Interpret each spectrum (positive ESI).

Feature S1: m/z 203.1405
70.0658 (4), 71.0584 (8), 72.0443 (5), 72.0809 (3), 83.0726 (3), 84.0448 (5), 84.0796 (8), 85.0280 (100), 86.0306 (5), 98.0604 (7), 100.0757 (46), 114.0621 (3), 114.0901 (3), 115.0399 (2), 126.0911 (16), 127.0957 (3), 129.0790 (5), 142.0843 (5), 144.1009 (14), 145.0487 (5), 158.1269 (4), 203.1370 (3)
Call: Fragments with one fitting formula: 126.0911 C7H12NO+, 100.0757 C5H10NO+, 98.0604 C5H8NO+, 85.0280 C4H5O2+, 84.0448 C4H6NO+. No confident formula. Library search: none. Elutes at 18 s.

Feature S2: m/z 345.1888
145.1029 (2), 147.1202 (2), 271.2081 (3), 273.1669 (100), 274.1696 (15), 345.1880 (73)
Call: Ion C15H30NaO7+, likely [M+Na]+ of C15H30O7; structure open. This scan alone may not settle the call. Confidence 0.92. Elutes at 231 s.
Ranked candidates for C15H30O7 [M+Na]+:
  CCCCOCCOCCOCCOCCOCCC(=O)O 44%
  none of these 56%
Peaks:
  m/z 345.1880 C15H30NaO7+ precursor
  m/z 273.1669 C12H26NaO5+ (C3H4O2 lost)

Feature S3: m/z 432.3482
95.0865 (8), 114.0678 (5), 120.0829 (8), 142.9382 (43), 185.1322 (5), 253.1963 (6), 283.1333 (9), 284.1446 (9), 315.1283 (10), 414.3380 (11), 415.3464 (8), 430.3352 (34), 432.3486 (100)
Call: The ion is C27H46NO3+. This scan alone may not settle the call. Elutes at 211 s.

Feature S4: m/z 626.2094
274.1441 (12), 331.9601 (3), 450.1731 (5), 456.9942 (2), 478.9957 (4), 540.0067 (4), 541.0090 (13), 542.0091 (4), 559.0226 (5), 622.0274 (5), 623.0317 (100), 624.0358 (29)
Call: The ion is C28H36NO15+. This scan alone may not settle the call. Much of the strong signal is not assigned to this ion. Elutes at 204 s.

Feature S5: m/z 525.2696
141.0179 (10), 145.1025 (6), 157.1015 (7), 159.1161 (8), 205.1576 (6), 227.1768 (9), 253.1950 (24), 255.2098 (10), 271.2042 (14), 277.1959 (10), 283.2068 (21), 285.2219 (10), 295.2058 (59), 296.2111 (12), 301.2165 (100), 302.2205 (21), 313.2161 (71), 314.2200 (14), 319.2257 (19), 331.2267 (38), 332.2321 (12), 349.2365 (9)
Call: Ion C27H41O10+, likely [M+H]+ of C27H40O10; structure open. Likely class: Steroids and steroid derivatives. Confidence 0.79. Elutes at 244 s.
Ranked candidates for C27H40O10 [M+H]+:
  CC12CC(=O)C3C(CCC4CC(O)CCC43C)C1CCC2C(=O)COC1OC(C(=O)O)C(O)C(O)C1O 8%
  CC12CC(=O)C3C(CCC4CC(OC5OC(C(=O)O)C(O)C(O)C5O)CCC43C)C1CCC2C(=O)CO 7%
  CC12CCC(=O)CC1CCC1C2CCC2(C)C1CCC2(O)C(=O)COC1OC(C(=O)O)C(O)C(O)C1O (in silico) 3%
  none of these 82%
Peaks:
  m/z 349.2365 C21H33O4+
  m/z 331.2267 C21H31O3+
  m/z 319.2257 C20H31O3+
  m/z 313.2161 C21H29O2+
  m/z 301.2165 C20H29O2+
  m/z 295.2058 C21H27O+
  m/z 285.2219 C20H29O+
  m/z 271.2042 C19H27O+
  m/z 255.2098 C19H27+
  m/z 253.1950 C19H25+
  m/z 205.1576 C14H21O+
  m/z 159.1161 C12H15+
  m/z 157.1015 C12H13+
  m/z 141.0179 C6H5O4+

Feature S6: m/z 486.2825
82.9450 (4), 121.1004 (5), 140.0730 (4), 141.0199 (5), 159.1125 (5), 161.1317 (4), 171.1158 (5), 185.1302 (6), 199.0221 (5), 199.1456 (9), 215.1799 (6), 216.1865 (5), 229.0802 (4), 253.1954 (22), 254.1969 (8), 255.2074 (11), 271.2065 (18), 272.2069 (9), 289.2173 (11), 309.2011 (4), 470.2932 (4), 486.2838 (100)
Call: Ion C26H41NNaO6+, likely [M+Na]+ of C26H41NO6; structure open. Likely class: Steroids and steroid derivatives. This ion alone may not settle the call. Confidence 0.90. Elutes at 269 s.
Peaks:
  m/z 486.2838 C26H41NNaO6+ precursor
  m/z 253.1954 C19H25+
  m/z 216.1865 C16H24+•
  m/z 215.1799 C16H23+
  m/z 171.1158 C13H15+
  m/z 161.1317 C12H17+
  m/z 121.1004 C9H13+

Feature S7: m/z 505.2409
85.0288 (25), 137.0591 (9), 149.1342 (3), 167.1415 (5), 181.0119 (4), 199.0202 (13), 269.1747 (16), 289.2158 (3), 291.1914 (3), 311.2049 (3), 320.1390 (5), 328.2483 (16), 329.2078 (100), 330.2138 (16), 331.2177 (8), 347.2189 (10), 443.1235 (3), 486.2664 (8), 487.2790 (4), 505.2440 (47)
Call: Ion C25H38NaO9+, likely [M+Na]+ of C25H38O9; structure open. Confidence 0.85. Elutes at 269 s.
Ranked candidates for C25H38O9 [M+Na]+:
  11-beta-hydroxyandrosterone-3-glucuronide, CC12CC(O)C3C(CCC4CC(OC5OC(C(=O)O)C(O)C(O)C5O)CCC43C)C1CCC2=O 46%
  CC12CCC3C(CCC4CC(OC5OC(C(=O)O)C(O)C(O)C5O)CC(O)C43C)C1CCC2=O 9%
  none of these 45%
Peaks:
  m/z 505.2440 C25H38NaO9+ precursor
  m/z 347.2189 C19H32NaO4+
  m/z 329.2078 C19H30NaO3+
  m/z 269.1747 C15H25O4+
  m/z 199.0202 C6H8NaO6+
  m/z 137.0591 C8H9O2+
  m/z 85.0288 C4H5O2+

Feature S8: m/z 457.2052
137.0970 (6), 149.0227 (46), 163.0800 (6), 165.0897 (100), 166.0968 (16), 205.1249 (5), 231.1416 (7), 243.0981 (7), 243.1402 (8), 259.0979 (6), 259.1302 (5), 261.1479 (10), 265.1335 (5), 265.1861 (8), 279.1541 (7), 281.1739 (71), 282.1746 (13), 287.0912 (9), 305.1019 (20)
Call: Ion C20H34NaO10+, likely [M+Na]+ of C20H34O10; structure open. This ion alone may not settle the call. Confidence 0.84. Elutes at 246 s.
Peaks:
  m/z 281.1739 C16H25O4+
  m/z 259.1302 C14H20NaO3+
  m/z 165.0897 C10H13O2+
  m/z 149.0227 C8H5O3+

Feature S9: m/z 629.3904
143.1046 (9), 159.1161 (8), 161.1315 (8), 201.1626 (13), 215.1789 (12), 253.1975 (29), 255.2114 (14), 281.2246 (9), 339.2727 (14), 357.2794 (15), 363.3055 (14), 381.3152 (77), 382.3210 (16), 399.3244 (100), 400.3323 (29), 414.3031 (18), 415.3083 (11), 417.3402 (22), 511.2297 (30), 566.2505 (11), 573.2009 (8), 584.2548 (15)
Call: The ion is C33H57O11+. This scan alone may not settle the call. Elutes at 289 s.

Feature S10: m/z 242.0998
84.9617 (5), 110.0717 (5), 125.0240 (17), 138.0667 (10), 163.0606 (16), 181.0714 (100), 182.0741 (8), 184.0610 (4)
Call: [M+Na]+ of C9H17NO5, probably pantothenic acid, CC(C)(CO)C(O)C(=O)NCCC(=O)O. Likely class: Organooxygen compounds. This ion alone may not settle the call. Confidence 0.86. Elutes at 42 s.
Peaks:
  m/z 163.0606 C6H11O5+ (C3H6NNa lost)
  m/z 138.0667 C8H10O2+•
  m/z 125.0240 C6H5O3+

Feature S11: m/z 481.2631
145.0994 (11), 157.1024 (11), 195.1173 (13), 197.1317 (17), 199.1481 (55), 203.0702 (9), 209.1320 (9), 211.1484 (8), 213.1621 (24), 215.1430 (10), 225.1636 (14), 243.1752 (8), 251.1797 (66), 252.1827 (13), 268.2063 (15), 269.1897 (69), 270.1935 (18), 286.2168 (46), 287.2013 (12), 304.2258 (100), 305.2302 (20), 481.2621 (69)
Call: Ion formula probably C20H42NaO11+. This ion alone may not settle the call. Elutes at 187 s.

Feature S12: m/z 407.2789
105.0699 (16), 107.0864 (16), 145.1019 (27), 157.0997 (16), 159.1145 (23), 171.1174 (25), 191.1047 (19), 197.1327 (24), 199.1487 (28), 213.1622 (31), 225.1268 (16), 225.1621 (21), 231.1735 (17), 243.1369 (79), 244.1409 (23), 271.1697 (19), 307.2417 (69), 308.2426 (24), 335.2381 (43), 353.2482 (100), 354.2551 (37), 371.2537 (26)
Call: The ion is C24H39O5+. This scan alone may not settle the call. Elutes at 295 s.

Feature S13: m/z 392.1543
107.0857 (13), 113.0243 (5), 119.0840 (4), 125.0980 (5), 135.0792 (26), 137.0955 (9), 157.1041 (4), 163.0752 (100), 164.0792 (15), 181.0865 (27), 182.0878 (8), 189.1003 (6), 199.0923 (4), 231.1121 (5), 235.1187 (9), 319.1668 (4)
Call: Ion C16H26NO10+, likely [M+NH4]+ of C16H22O10; structure open. This scan alone may not settle the call. Confidence 0.90. Elutes at 194 s.
Peaks:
  m/z 163.0752 C10H11O2+
  m/z 137.0955 C9H13O+
  m/z 135.0792 C9H11O+
  m/z 107.0857 C8H11+

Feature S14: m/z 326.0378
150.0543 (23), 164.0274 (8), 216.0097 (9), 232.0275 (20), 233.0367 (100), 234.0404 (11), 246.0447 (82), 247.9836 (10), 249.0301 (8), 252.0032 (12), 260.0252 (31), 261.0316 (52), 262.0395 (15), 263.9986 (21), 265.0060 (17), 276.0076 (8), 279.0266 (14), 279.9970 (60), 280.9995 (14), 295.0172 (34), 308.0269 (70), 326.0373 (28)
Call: [M+H]+ of C11H11N5O3S2, probably Urothion, CSc1c(C(O)CO)sc2nc3nc(N)[nH]c(=O)c3nc12. Confidence 0.78. Elutes at 97 s.
Ranked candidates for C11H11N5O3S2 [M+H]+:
  Urothion, CSc1c(C(O)CO)sc2nc3nc(N)[nH]c(=O)c3nc12 78%
  none of these 22%
Peaks:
  m/z 326.0373 C11H12N5O3S2+ precursor
  m/z 308.0269 C11H10N5O2S2+ (H2O lost)
  m/z 295.0172 C10H9N5O2S2+•
  m/z 262.0395 C10H8N5O2S+ (CH4OS lost)
  m/z 261.0316 C10H7N5O2S+•
  m/z 246.0447 C10H8N5OS+ (CH4O2S lost)
  m/z 232.0275 C9H6N5OS+ (C2H6O2S lost)
  m/z 164.0274 C7H6N3S+
  m/z 150.0543 C8H8NO2+

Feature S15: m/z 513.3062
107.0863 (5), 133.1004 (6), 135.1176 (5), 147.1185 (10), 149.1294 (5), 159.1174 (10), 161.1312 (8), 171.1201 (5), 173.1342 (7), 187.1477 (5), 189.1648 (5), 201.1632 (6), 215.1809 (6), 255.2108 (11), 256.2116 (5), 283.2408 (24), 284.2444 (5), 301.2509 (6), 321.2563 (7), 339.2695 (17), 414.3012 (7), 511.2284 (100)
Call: The ion is C27H45O9+. This scan alone may not settle the call. Much of the strong signal is not assigned to this ion. Elutes at 289 s.

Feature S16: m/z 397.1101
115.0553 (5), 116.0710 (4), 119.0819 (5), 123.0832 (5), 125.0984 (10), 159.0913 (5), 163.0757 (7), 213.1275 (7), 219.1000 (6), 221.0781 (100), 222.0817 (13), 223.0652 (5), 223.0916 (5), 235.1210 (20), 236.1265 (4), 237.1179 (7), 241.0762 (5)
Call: Ion C16H22NaO10+, likely [M+Na]+ of C16H22O10; structure open. Confidence 0.89. Elutes at 193 s.
Peaks:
  m/z 221.0781 C10H14NaO4+
  m/z 163.0757 C10H11O2+

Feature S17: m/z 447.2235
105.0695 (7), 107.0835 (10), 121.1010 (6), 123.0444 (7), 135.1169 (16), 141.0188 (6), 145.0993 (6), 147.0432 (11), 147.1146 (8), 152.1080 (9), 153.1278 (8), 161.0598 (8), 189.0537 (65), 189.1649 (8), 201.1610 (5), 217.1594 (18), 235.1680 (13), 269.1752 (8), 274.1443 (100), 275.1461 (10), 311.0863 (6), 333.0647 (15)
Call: Fragments with one fitting formula: 135.1169 C10H15+, 123.0444 C7H7O2+, 121.1010 C9H13+, 105.0695 C8H9+. No confident formula. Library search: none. Elutes at 234 s.

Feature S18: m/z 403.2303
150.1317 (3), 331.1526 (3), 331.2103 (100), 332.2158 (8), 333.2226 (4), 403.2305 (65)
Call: Ion C18H36NaO8+, likely [M+Na]+ of C18H36O8; structure open. This scan alone may not settle the call. Confidence 0.79. Elutes at 258 s.
Ranked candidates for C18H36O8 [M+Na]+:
  CC(O)COC(C)COC(C)COC(C)COC(C)COCCC(=O)O 23%
  CCC(C)COCCOCCOCCOCCOCCOCCC(=O)O 9%
  none of these 68%
Peaks:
  m/z 403.2305 C18H36NaO8+ precursor
  m/z 331.2103 C17H31O6+ (CH5NaO2 lost)

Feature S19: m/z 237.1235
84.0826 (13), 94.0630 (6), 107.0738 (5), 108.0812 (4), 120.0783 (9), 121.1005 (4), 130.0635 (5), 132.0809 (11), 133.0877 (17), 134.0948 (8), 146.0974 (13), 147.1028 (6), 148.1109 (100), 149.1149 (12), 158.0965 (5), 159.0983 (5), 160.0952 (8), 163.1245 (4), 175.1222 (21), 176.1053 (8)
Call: Ion C12H17N2O3+, likely [M+H]+ of C12H16N2O3; structure open. This scan alone may not settle the call. Confidence 0.75. Elutes at 50 s.
Peaks:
  m/z 175.1222 C11H15N2+ (CH2O3 lost)
  m/z 158.0965 C11H12N+ (CH5NO3 lost)
  m/z 148.1109 C10H14N+ (C2H3NO3 lost)
  m/z 132.0809 C9H10N+
  m/z 121.1005 C9H13+

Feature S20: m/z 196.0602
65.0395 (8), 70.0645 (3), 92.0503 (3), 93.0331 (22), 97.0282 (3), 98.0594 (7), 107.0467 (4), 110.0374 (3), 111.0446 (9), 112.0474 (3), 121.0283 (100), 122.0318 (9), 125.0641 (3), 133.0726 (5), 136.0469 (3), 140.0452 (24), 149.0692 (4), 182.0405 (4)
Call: The ion is C9H10NO4+. Likely class: Benzene and substituted derivatives. This scan alone may not settle the call. Confidence 0.98. Elutes at 56 s.
Peaks:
  m/z 121.0283 C7H5O2+ (C2H5NO2 lost)
  m/z 111.0446 C6H7O2+ (C3H3NO2 lost)
  m/z 98.0594 C5H8NO+ (C4H2O3 lost)
  m/z 93.0331 C6H5O+

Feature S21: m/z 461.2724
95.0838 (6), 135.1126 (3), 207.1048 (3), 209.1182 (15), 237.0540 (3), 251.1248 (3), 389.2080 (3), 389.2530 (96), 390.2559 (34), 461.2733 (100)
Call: Ion C21H42NaO9+, likely [M+Na]+ of C21H42O9; structure open. This scan alone may not settle the call. Confidence 0.73. Elutes at 280 s.
Ranked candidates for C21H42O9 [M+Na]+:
  CC(O)COC(C)COC(C)COC(C)COC(C)COC(C)COCCC(=O)O 17%
  CC(O)COC(C)COC(C)COC(C)COC(C)COC(C)COC(C)C(=O)O (in silico) 8%
  none of these 75%
Peaks:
  m/z 461.2733 C21H42NaO9+ precursor
  m/z 389.2530 C20H37O7+ (CH5NaO2 lost)

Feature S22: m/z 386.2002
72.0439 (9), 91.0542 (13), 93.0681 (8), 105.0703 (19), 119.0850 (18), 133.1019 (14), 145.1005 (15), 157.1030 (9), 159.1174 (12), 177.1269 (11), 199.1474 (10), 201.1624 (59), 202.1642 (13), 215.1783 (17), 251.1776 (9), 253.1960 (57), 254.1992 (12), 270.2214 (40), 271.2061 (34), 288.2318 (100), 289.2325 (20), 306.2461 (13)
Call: Fragments with one fitting formula: 145.1005 C11H13+, 119.0850 C9H11+, 105.0703 C8H9+, 91.0542 C7H7+, 72.0439 C3H6NO+. No confident formula. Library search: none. Elutes at 190 s.

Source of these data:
Species: Homo sapiens
Instrument: maXis
Preparation in this study: Swabs extracted in 90% ethanol; samples injected in 50% MeOH with 1 uM sulfadimethoxine; C18 reversed-phase UHPLC on a Bruker maXis Impact, positive mode MS/MS.
Sample: clinical group: pregnant; method: C18 RP-UHPLC, positive, Bruker maXis Impact; treatment: after probiotic supplement; material: urine
Data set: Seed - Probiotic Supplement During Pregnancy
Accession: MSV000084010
